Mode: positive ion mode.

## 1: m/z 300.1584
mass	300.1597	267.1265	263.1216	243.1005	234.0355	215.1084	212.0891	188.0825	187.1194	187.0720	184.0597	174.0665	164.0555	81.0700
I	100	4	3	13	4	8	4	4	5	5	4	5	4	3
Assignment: Ion formula probably C18H22NO3+. A better scan would help confirm this. Observed at 1.7 min.

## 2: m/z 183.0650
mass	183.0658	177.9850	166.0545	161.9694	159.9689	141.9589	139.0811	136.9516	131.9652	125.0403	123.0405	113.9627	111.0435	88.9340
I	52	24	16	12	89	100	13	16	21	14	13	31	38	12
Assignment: Ion formula probably C9H11O4+. This spectrum alone may not be enough to confirm it. Some main peaks are unassigned, so the spectrum may be mixed. Observed at 1.7 min.

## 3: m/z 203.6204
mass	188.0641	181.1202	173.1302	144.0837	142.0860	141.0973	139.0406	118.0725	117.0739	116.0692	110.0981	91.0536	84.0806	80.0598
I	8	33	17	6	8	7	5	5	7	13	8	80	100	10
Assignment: Formula: undetermined. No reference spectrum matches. Observed at 1.8 min.

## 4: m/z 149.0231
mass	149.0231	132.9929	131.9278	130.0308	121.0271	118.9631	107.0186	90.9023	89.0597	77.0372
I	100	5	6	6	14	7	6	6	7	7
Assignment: Ion formula probably C8H5O3+. May be an in-source fragment. Observed at 1.9 min.

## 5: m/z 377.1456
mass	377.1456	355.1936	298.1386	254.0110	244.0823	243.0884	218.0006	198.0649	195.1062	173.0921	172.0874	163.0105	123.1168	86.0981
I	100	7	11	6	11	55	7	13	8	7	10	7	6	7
label	precursor	-	-	-	-	C14H13NO3+•	-	C11H8N3O+	-	C7H13N2O3+	-	-	C9H15+	-
Assignment: Tentatively Riboflavin, Cc1cc2nc3c(=O)[nH]c(=O)nc-3n(CC(O)C(O)C(O)CO)c2cc1C (C17H20N4O6, [M+H]+). Class: Pteridines and derivatives. Observed at 2.0 min.
Structure candidates for C17H20N4O6 [M+H]+, most likely first: Riboflavin, Cc1cc2nc3c(=O)[nH]c(=O)nc-3n(CC(O)C(O)C(O)CO)c2cc1C, p=0.56; Cc1ccc2c(nc3c(=O)[nH]c(=O)nc-3n2CC(O)C(O)C(O)CO)c1C, p=0.10; none of these, p=0.34

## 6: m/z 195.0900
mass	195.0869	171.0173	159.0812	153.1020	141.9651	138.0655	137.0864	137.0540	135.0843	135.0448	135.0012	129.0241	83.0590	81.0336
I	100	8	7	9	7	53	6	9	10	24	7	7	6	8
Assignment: Formula: undetermined. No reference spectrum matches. Observed at 2.0 min.

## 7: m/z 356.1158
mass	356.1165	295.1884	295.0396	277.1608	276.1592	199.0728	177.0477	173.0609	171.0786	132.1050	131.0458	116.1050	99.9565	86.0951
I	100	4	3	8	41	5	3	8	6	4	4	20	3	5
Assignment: [M+H]+ of C16H21NO6S, probably 4-Hydroxypropanolol-sulfate, CC(C)NCC(O)COc1ccc(OS(=O)(=O)O)c2ccccc12. Observed at 2.1 min.

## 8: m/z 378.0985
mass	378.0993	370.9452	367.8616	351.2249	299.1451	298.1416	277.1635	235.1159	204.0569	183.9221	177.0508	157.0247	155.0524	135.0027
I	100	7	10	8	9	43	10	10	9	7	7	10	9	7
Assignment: Composition C16H21NNaO6S+; not identified further. Another ion of the same compound would help confirm this. Observed at 2.1 min.

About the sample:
Source: Homo sapiens
Instrument: maXis 4G
Study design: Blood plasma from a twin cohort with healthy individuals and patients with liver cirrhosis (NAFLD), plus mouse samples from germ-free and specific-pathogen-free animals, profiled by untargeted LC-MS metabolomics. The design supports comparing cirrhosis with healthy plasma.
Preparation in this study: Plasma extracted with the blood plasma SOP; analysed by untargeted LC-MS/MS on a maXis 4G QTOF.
Clinical group: liver cirrhosis
Material: blood plasma
Study: Nobel twin study blood plasma
Keywords: blood, serum, twins, NAFLD, Cirrhosis
MassIVE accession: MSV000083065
